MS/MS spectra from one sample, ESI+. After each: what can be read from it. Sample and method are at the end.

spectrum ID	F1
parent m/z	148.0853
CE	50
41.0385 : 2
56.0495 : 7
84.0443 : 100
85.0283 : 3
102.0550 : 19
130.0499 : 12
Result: Fragments with one fitting formula: 102.0550 C4H8NO2+, 56.0495 C3H6N+. The spectrum may be mixed. Eluted at 661 s.

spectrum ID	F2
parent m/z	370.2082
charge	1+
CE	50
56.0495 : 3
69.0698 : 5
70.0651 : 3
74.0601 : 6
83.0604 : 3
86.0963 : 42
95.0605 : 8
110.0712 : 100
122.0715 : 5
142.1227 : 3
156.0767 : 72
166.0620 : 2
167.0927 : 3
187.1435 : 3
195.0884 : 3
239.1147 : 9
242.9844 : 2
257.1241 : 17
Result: Tentatively CCC(C)C(N)C(=O)NC(C(=O)NC(Cc1cnc[nH]1)C(=O)O)C(C)O or a related isomer (C16H27N5O5, [M+H]+). Class: Polypeptides. Eluted at 661 s.
Candidates for C16H27N5O5 [M+H]+, with the chance of each: CCC(C)C(N)C(=O)NC(C(=O)NC(Cc1cnc[nH]1)C(=O)O)C(C)O, p=39%; CC(C)CC(N)C(=O)NC(C(=O)NC(Cc1cnc[nH]1)C(=O)O)C(C)O, p=3%; none of these, p=58%
Annotated peaks: 69.0698 = C5H9+; 74.0601 = C3H8NO+; 86.0963 = C5H12N+; 95.0605 = C5H7N2+; 110.0712 = C5H8N3+; 122.0715 = C6H8N3+; 156.0767 = C6H10N3O2+; 257.1241 = C10H17N4O4+

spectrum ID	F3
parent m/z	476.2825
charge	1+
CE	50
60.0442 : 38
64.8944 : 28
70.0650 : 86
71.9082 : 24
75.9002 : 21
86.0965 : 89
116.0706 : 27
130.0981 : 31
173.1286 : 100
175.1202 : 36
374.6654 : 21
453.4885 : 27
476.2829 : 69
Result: Ion C19H38N7O7+, likely [M+H]+ of C19H37N7O7; structure open. Class: Polypeptides. A better scan would help confirm this. Eluted at 662 s.
Candidates for C19H37N7O7 [M+H]+, with the chance of each: CCC(C)C(NC(=O)C(N)CO)C(=O)NC(C(=O)NC(CCCNC(=N)N)C(=O)O)C(C)O (in silico), p=17%; none of these, p=83%
Annotated peaks: 60.0442 = C2H6NO+; 70.0650 = C4H8N+; 86.0965 = C5H12N+; 116.0706 = C5H10NO2+; 130.0981 = C5H12N3O+; 173.1286 = C8H17N2O2+; 476.2829 = C19H38N7O7+ (precursor)

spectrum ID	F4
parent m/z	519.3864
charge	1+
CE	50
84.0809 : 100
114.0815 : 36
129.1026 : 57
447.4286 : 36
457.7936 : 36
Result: [2M+H]+ of C12H25N3O3; probably H-Lys-Leu-OH, CC(C)CC(NC(=O)C(N)CCCCN)C(=O)O or a near isomer. Class: Carboxylic acids and derivatives. This ion alone may not settle the call. Eluted at 661 s.
Annotated peaks: 84.0809 = C5H10N+; 129.1026 = C6H13N2O+

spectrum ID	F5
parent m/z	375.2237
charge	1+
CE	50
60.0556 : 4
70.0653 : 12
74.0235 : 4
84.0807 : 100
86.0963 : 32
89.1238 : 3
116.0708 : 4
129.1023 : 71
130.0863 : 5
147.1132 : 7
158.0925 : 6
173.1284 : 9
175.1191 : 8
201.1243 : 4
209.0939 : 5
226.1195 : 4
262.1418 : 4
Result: Ion C16H31N4O6+, likely [M+H]+ of C16H30N4O6; structure open. Eluted at 661 s.
Candidates for C16H30N4O6 [M+H]+, with the chance of each: isoleucylaspartyllysine, CCC(C)C(N)C(=O)NC(CC(=O)O)C(=O)NC(CCCCN)C(=O)O, p=24%; leucylaspartyllysine, CC(C)CC(N)C(=O)NC(CC(=O)O)C(=O)NC(CCCCN)C(=O)O, p=7%; none of these, p=69%
Annotated peaks: 70.0653 = C4H8N+; 84.0807 = C5H10N+; 86.0963 = C5H12N+; 129.1023 = C6H13N2O+; 130.0863 = C6H12NO2+; 147.1132 = C6H15N2O2+; 158.0925 = C6H12N3O2+; 173.1284 = C8H17N2O2+; 175.1191 = C6H15N4O2+

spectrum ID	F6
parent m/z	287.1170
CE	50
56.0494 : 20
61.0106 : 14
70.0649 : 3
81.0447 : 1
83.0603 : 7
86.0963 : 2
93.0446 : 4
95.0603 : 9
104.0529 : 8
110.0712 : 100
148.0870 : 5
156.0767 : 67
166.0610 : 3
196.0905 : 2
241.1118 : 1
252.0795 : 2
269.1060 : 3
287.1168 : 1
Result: [M+H]+ of C11H18N4O3S; probably methionylhistidine, CSCCC(N)C(=O)NC(Cc1cnc[nH]1)C(=O)O or a near isomer. Class: Carboxylic acids and derivatives. Eluted at 662 s.
Candidates for C11H18N4O3S [M+H]+, with the chance of each: methionylhistidine, CSCCC(N)C(=O)NC(Cc1cnc[nH]1)C(=O)O, p=76%; none of these, p=24%
Annotated peaks: 56.0494 = C3H6N+; 61.0106 = C2H5S+; 83.0603 = C4H7N2+; 93.0446 = C5H5N2+; 95.0603 = C5H7N2+; 104.0529 = C4H10NS+; 110.0712 = C5H8N3+; 148.0870 = C8H10N3+; 156.0767 = C6H10N3O2+; 287.1168 = C11H19N4O3S+ (precursor)

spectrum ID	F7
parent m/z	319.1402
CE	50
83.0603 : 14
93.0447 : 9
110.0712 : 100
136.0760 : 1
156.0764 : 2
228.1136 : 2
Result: Tentatively histidyltyrosine, NC(Cc1cnc[nH]1)C(=O)NC(Cc1ccc(O)cc1)C(=O)O or a related isomer (C15H18N4O4, [M+H]+). Class: Carboxylic acids and derivatives. Eluted at 661 s.
Candidates for C15H18N4O4 [M+H]+, with the chance of each: histidyltyrosine, NC(Cc1cnc[nH]1)C(=O)NC(Cc1ccc(O)cc1)C(=O)O, p=34%; none of these, p=66%
Annotated peaks: 83.0603 = C4H7N2+; 93.0447 = C5H5N2+; 110.0712 = C5H8N3+

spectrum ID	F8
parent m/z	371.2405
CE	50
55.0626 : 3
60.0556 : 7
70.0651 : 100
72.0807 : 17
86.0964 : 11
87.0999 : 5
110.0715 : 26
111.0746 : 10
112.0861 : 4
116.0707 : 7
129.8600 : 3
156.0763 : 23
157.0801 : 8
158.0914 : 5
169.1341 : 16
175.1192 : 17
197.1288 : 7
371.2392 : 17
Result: Tentatively prolylvalylarginine, CC(C)C(NC(=O)C1CCCN1)C(=O)NC(CCCN=C(N)N)C(=O)O or a related isomer (C16H30N6O4, [M+H]+). Class: Polypeptides. Eluted at 661 s.
Candidates for C16H30N6O4 [M+H]+, with the chance of each: prolylvalylarginine, CC(C)C(NC(=O)C1CCCN1)C(=O)NC(CCCN=C(N)N)C(=O)O, p=62%; none of these, p=38%
Annotated peaks: 70.0651 = C4H8N+; 72.0807 = C4H10N+; 86.0964 = C5H12N+; 110.0715 = C5H8N3+; 116.0707 = C5H10NO2+; 156.0763 = C6H10N3O2+; 169.1341 = C9H17N2O+; 175.1192 = C6H15N4O2+; 197.1288 = C10H17N2O2+; 371.2392 = C16H31N6O4+ (precursor)

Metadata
Source: Escherichia coli
MS platform: Thermo Orbitrap Exploris 240
Material: culture supernatant
Dose: 4x MIC
Strain: clinical isolate
Time: 4 h
Dataset: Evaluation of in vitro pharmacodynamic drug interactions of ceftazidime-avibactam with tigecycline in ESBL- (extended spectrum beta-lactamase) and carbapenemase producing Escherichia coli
